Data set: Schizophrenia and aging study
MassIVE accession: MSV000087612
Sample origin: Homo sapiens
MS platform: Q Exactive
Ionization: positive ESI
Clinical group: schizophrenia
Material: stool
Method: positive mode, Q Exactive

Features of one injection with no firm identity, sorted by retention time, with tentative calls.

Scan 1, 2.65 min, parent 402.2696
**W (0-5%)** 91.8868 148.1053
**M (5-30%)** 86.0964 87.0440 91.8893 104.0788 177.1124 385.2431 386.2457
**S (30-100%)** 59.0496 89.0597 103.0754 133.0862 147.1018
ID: [M+NH4]+ of C17H36O9; best candidate, uncertain: COCCOCCOCCOCCOCCOCCOCCOCCO.
Peak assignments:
  59.0496 = C3H7O+
  87.0440 = C4H7O2+
  89.0597 = C4H9O2+
  103.0754 = C5H11O2+
  133.0862 = C6H13O3+
  147.1018 = C7H15O3+
  177.1124 = C8H17O4+
  385.2431 = C17H37O9+ (loss of NH3)
Possible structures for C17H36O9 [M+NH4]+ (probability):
  COCCOCCOCCOCCOCCOCCOCCOCCO 0.69
  other 0.31

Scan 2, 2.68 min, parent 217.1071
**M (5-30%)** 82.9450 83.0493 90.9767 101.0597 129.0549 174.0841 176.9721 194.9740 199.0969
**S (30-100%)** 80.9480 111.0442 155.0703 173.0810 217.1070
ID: Ion C10H17O5+, likely [M+H]+ of C10H16O5; structure open.
Peak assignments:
  83.0493 = C5H7O+
  101.0597 = C5H9O2+
  111.0442 = C6H7O2+
  129.0549 = C6H9O3+ (loss of C4H8O2)
  155.0703 = C8H11O3+ (loss of C2H6O2)
  173.0810 = C8H13O4+ (loss of C2H4O)
  199.0969 = C10H15O4+ (loss of H2O)
  217.1070 = C10H17O5+ (precursor)
Possible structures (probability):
  Lactone G (AA-DEG), O=C1CCCCC(=O)OCCOCCO1 as [M+H]+ 0.19
  bis(2-hydroxyethyl) hexanedioate, O=C(CCCCC(=O)OCCO)OCCO as [M+H-H2O]+ 0.18
  6-[2-(2-hydroxyethoxy)ethoxy]-6-oxohexanoic acid, O=C(O)CCCCC(=O)OCCOCCO as [M+H-H2O]+ 0.08
  other 0.55

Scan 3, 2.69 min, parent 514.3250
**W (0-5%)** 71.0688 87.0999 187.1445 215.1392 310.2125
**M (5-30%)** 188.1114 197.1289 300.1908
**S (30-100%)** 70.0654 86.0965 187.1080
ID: Tentative composition C24H44N5O7+.
Peak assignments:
  70.0654 = C4H8N+
  86.0965 = C5H12N+
  187.1080 = C8H15N2O3+
  197.1289 = C10H17N2O2+
  310.2125 = C16H28N3O3+

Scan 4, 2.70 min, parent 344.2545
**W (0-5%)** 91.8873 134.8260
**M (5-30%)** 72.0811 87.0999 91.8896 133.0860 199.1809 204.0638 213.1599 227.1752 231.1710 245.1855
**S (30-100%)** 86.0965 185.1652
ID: [M+H]+ of C17H33N3O4; a weak lead is Val-Leu-Ile, CCC(C)C(NC(=O)C(CC(C)C)NC(=O)C(N)C(C)C)C(=O)O or something close to it.
Peak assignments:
  72.0811 = C4H10N+
  86.0965 = C5H12N+
  185.1652 = C10H21N2O+
  199.1809 = C11H23N2O+
  213.1599 = C11H21N2O2+
  227.1752 = C12H23N2O2+
  231.1710 = C11H23N2O3+
  245.1855 = C12H25N2O3+ (loss of C5H9NO)

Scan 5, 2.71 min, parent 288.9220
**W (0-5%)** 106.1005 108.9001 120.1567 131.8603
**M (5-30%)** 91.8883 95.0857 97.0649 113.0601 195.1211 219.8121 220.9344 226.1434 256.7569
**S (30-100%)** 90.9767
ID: Reads as inorganic or metal-containing ion.

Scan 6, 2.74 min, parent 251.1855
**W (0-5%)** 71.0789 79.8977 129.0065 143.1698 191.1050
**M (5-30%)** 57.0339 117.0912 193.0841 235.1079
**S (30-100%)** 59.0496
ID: [M+H]+ of C12H26O5; best candidate, uncertain: Tetrapropylene glycol, CC(O)COC(C)COC(C)COC(C)CO.
Peak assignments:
  57.0339 = C3H5O+
  59.0496 = C3H7O+
  117.0912 = C6H13O2+
Possible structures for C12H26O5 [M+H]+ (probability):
  Tetrapropylene glycol, CC(O)COC(C)COC(C)COC(C)CO 0.51
  CC(O)COCC(C)OC(C)COCC(C)O 0.07
  1-[2-[2-(2-hydroxypropoxy)propoxy]propoxy]propan-2-ol, CC(O)COCC(C)OCC(C)OCC(C)O 0.06
  3-[3-[3-(3-hydroxypropoxy)propoxy]propoxy]propan-1-ol, OCCCOCCCOCCCOCCCO 0.04
  other 0.32

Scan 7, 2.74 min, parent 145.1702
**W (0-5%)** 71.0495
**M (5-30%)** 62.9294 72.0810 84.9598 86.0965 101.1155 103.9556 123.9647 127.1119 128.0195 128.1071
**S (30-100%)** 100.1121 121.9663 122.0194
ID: Ion C8H21N2+, likely [M+H]+ of C8H20N2; structure open. Much of the strong signal is not assigned to this ion.

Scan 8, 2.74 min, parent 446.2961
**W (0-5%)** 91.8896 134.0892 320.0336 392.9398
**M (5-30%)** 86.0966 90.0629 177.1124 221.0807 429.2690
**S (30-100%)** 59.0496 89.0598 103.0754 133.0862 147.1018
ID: [M+NH4]+ of C19H40O10, probably nonaethylene glycol monomethyl ether, COCCOCCOCCOCCOCCOCCOCCOCCOCCO. Likely class: Organooxygen compounds.
Peak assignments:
  59.0496 = C3H7O+
  89.0598 = C4H9O2+
  103.0754 = C5H11O2+
  133.0862 = C6H13O3+
  147.1018 = C7H15O3+
  177.1124 = C8H17O4+
  221.0807 = C12H13O4+
  429.2690 = C19H41O10+ (loss of NH3)
Possible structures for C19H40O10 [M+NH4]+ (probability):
  nonaethylene glycol monomethyl ether, COCCOCCOCCOCCOCCOCCOCCOCCOCCO 0.73
  other 0.27

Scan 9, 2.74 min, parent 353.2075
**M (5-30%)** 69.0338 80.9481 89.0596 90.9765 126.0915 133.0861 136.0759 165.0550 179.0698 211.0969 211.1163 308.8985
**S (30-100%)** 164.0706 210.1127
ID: Formula candidates: C18H29N2O5+ 0.19. Fragments with one fitting formula: 136.0759 C8H10NO+, 133.0861 C6H13O3+, 126.0915 C7H12NO+, 89.0596 C4H9O2+, 69.0338 C4H5O+. Commonly read as 89.0596 (polyethylene glycol unit), though other structures fit.

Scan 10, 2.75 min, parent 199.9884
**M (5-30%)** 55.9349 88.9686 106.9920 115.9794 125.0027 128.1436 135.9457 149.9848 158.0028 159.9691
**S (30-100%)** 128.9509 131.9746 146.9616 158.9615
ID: Reads as inorganic or metal-containing ion.

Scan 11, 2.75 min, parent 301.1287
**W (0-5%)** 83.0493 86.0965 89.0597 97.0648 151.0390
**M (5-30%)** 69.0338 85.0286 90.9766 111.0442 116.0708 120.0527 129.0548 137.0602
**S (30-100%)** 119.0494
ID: [M+H]+ of C14H20O7; best candidate, uncertain: Cc1ccc(C(=O)OCC(O)C(O)C(O)C(O)CO)cc1. Likely class: Benzene and substituted derivatives.
Peak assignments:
  69.0338 = C4H5O+
  83.0493 = C5H7O+
  85.0286 = C4H5O2+
  89.0597 = C4H9O2+
  97.0648 = C6H9O+
  111.0442 = C6H7O2+
  119.0494 = C8H7O+
  129.0548 = C6H9O3+
  137.0602 = C8H9O2+
  151.0390 = C8H7O3+
Possible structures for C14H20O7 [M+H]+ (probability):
  Cc1ccc(C(=O)OCC(O)C(O)C(O)C(O)CO)cc1 0.60
  Cc1ccccc1C(=O)OCC(O)C(O)C(O)C(O)CO 0.04
  other 0.36

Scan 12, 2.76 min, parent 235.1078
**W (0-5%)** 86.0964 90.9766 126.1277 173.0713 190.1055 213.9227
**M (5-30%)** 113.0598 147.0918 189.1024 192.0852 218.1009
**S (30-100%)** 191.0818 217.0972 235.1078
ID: [M+H]+ of C12H14N2O3; best candidate, uncertain: 4-(2-hydroxyethyl)-6,7-dimethyl-1H-quinoxaline-2,3-dione, Cc1cc2[nH]c(=O)c(=O)n(CCO)c2cc1C.
Peak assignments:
  113.0598 = C6H9O2+
  147.0918 = C9H11N2+ (loss of C3H4O3)
  173.0713 = C10H9N2O+ (loss of C2H6O2)
  189.1024 = C11H13N2O+ (loss of CH2O2)
  191.0818 = C10H11N2O2+ (loss of C2H4O)
  217.0972 = C12H13N2O2+ (loss of H2O)
  235.1078 = C12H15N2O3+ (precursor)
Possible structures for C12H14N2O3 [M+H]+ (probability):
  4-(2-hydroxyethyl)-6,7-dimethyl-1H-quinoxaline-2,3-dione, Cc1cc2[nH]c(=O)c(=O)n(CCO)c2cc1C 0.55
  other 0.45

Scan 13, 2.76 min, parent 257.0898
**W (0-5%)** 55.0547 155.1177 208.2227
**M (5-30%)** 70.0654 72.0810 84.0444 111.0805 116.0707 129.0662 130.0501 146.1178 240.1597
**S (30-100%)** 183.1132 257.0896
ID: Ion formula C12H14N2NaO3+; adduct and structure open. Another ion of the same compound would help confirm this.
Peak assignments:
  55.0547 = C4H7+
  70.0654 = C4H8N+
  72.0810 = C4H10N+
  84.0444 = C4H6NO+
  111.0805 = C7H11O+
  116.0707 = C5H10NO2+
  129.0662 = C5H9N2O2+
  130.0501 = C5H8NO3+
  257.0896 = C12H14N2NaO3+ (precursor)

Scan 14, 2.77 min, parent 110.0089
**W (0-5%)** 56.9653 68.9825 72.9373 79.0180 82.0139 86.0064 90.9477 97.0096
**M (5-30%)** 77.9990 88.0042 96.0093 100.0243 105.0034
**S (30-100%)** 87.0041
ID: Probably not a sample metabolite as such: magnesium adduct ion, MgC3H4NO2+.

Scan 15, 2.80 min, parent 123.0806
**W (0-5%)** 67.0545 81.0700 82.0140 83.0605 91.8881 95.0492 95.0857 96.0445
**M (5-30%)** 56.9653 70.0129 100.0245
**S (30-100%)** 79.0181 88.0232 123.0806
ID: Ion C8H11O+, likely [M+H]+ of C8H10O; structure open.

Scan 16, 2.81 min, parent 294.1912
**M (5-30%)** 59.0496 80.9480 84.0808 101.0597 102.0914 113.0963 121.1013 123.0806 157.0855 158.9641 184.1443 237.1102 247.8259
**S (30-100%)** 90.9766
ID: Tentative composition C13H28NO6+. Another ion of the same compound would help confirm this. Much of the strong signal is not assigned to this ion.

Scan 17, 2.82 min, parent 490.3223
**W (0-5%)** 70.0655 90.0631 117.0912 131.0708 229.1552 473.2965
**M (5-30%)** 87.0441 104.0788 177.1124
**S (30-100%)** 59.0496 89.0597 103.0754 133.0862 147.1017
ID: [M+NH4]+ of C21H44O11, probably COCCOCCOCCOCCOCCOCCOCCOCCOCCOCCO. Likely class: Organooxygen compounds.
Peak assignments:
  59.0496 = C3H7O+
  87.0441 = C4H7O2+
  89.0597 = C4H9O2+
  103.0754 = C5H11O2+
  133.0862 = C6H13O3+
  147.1017 = C7H15O3+
  177.1124 = C8H17O4+
  473.2965 = C21H45O11+ (loss of NH3)
Possible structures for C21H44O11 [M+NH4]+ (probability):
  COCCOCCOCCOCCOCCOCCOCCOCCOCCOCCO 0.72
  other 0.28

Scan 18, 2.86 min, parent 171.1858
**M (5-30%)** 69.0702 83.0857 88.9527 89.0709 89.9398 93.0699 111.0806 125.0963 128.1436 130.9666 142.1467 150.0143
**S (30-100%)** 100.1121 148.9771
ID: Ion C10H23N2+, likely [M+H]+ of C10H22N2; structure open.

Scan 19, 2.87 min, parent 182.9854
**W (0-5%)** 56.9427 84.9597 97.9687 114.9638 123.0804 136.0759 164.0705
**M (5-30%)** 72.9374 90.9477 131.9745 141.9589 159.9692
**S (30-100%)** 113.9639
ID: Reads as inorganic or metal-containing ion.

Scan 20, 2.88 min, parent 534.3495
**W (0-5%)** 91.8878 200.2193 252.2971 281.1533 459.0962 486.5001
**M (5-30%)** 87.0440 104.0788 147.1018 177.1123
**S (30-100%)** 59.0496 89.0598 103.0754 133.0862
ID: [M+NH4]+ of C23H48O12, probably COCCOCCOCCOCCOCCOCCOCCOCCOCCOCCOCCO. Likely class: Organooxygen compounds.
Peak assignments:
  59.0496 = C3H7O+
  87.0440 = C4H7O2+
  89.0598 = C4H9O2+
  103.0754 = C5H11O2+
  133.0862 = C6H13O3+
  147.1018 = C7H15O3+
  177.1123 = C8H17O4+
  281.1533 = C19H21O2+
Possible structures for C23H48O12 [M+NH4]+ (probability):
  COCCOCCOCCOCCOCCOCCOCCOCCOCCOCCOCCO 0.72
  other 0.28

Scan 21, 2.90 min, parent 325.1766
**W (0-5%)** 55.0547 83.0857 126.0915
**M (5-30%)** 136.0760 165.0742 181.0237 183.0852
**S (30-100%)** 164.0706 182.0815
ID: Tentative composition C16H25N2O5+. The call may need more than this one scan.
Peak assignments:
  126.0915 = C7H12NO+
  136.0760 = C8H10NO+
  164.0706 = C9H10NO2+
  181.0237 = C7H5N2O4+
  182.0815 = C9H12NO3+

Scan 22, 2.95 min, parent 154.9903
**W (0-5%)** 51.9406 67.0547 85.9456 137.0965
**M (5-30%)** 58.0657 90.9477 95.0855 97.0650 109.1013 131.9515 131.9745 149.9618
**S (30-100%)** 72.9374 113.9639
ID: Probably not a sample metabolite as such: iron adduct ion, FeC4H7N2O+.

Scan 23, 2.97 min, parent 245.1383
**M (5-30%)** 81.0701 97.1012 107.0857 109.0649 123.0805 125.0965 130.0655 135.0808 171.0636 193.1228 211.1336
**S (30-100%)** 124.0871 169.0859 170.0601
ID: Ion formula C12H21O5+; adduct and structure open. This scan alone may not settle the call.

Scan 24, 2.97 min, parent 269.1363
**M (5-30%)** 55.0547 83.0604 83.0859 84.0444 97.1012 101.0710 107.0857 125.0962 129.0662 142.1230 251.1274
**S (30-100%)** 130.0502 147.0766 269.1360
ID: Fragments with one fitting formula: 147.0766 C5H11N2O3+, 125.0962 C8H13O+, 107.0857 C8H11+, 101.0710 C4H9N2O+, 97.1012 C7H13+, 84.0444 C4H6NO+, 83.0859 C6H11+, 83.0604 C4H7N2+, 55.0547 C4H7+. Commonly read as 84.0444 (glutamate or glutamine fragment), though other structures fit.

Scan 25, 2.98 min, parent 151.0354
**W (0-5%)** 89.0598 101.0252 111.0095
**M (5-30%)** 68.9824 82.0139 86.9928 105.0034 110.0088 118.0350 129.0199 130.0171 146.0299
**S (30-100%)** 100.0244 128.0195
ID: Probably not a sample metabolite as such: magnesium adduct ion, MgC5H7N2O2+.

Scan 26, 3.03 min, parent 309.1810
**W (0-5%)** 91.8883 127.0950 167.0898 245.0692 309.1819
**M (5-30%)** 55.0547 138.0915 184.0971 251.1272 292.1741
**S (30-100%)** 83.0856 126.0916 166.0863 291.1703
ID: Tentative composition C16H25N2O4+. This scan alone may not settle the call.
Peak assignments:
  55.0547 = C4H7+
  83.0856 = C6H11+
  126.0916 = C7H12NO+
  138.0915 = C8H12NO+
  166.0863 = C9H12NO2+
  184.0971 = C9H14NO3+
  251.1272 = C14H19O4+ (loss of C2H6N2)
  291.1703 = C16H23N2O3+ (loss of H2O)
  309.1819 = C16H25N2O4+ (precursor)

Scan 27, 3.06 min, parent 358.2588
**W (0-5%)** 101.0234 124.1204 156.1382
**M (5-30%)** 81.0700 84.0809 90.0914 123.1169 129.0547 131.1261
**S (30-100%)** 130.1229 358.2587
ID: Ion C19H36NO5+, likely [M+H]+ of C19H35NO5; structure open. Likely class: Fatty Acyls.
Peak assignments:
  81.0700 = C6H9+
  84.0809 = C5H10N+
  90.0914 = C4H12NO+
  123.1169 = C9H15+
  129.0547 = C6H9O3+
  130.1229 = C7H16NO+
  358.2587 = C19H36NO5+ (precursor)

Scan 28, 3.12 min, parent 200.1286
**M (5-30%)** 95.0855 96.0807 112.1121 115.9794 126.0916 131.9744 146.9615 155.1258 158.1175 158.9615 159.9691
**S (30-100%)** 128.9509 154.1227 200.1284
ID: Ion C10H18NO3+, likely [M+H]+ of C10H17NO3; structure open.
Peak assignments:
  95.0855 = C7H11+
  96.0807 = C6H10N+
  112.1121 = C7H14N+ (loss of C3H4O3)
  126.0916 = C7H12NO+ (loss of C3H6O2)
  154.1227 = C9H16NO+ (loss of CH2O2)
  158.1175 = C8H16NO2+ (loss of C2H2O)
  200.1284 = C10H18NO3+ (precursor)

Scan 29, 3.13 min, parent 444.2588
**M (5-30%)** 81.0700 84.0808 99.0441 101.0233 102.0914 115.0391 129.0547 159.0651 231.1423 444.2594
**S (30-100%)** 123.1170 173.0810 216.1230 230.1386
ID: Tentative composition C22H38NO8+.
Peak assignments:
  81.0700 = C6H9+
  84.0808 = C5H10N+
  99.0441 = C5H7O2+
  101.0233 = C4H5O3+
  102.0914 = C5H12NO+
  115.0391 = C5H7O3+
  123.1170 = C9H15+
  129.0547 = C6H9O3+
  159.0651 = C7H11O4+
  173.0810 = C8H13O4+
  216.1230 = C10H18NO4+
  230.1386 = C11H20NO4+
  444.2594 = C22H38NO8+ (precursor)
Possible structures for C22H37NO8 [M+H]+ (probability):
  CCOC(=O)CCC(=O)OCCN1C(C)(C)CC(OC(=O)CCC(=O)OC)CC1(C)C (in silico) 0.12
  other 0.88
